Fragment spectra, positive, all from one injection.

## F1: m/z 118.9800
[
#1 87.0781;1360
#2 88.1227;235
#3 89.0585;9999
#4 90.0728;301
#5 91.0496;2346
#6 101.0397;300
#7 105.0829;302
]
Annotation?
Likely inorganic or metal-containing ion. A better scan would help confirm this. RT = 10.5 min

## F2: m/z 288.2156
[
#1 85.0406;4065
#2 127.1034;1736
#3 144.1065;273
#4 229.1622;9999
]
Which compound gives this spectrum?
Ion formula probably C15H30NO4+. A better scan would help confirm this. Much of the strong signal is not assigned to this ion. RT = 10.6 min

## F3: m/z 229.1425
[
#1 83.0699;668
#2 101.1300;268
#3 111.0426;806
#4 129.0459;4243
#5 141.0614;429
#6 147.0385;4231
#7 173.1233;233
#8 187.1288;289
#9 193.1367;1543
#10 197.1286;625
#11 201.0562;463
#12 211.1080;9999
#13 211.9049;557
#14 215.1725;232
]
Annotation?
Ion formula probably C12H21O4+. A better scan would help confirm this. Much of the strong signal is not assigned to this ion. RT = 10.6 min

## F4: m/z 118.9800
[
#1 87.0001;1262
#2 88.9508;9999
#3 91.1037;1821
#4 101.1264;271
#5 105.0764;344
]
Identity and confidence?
Likely inorganic or metal-containing ion. A better scan would help confirm this. RT = 10.6 min

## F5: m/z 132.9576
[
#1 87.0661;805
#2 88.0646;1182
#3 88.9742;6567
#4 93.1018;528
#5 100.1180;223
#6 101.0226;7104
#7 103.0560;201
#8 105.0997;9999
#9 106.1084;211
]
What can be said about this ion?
Likely inorganic or metal-containing ion. A better scan would help confirm this. RT = 10.6 min

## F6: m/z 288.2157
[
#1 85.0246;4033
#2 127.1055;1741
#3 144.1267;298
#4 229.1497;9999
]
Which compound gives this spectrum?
Ion formula probably C15H30NO4+. A better scan would help confirm this. Much of the strong signal is not assigned to this ion. RT = 10.6 min

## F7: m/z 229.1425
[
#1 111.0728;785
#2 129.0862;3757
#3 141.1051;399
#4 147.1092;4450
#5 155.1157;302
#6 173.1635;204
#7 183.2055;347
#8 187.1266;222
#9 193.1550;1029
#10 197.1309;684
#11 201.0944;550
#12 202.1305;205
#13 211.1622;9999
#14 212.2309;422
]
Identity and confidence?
Ion formula probably C12H21O4+. A better scan would help confirm this. Much of the strong signal is not assigned to this ion. RT = 10.6 min

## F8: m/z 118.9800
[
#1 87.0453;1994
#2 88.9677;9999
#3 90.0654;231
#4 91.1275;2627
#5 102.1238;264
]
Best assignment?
Likely inorganic or metal-containing ion. A better scan would help confirm this. RT = 10.6 min

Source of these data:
Species: Homo sapiens
Mass spectrometer: LTQ Orbitrap Velos (Thermo Scientific)
Material: maternal plasma
Title: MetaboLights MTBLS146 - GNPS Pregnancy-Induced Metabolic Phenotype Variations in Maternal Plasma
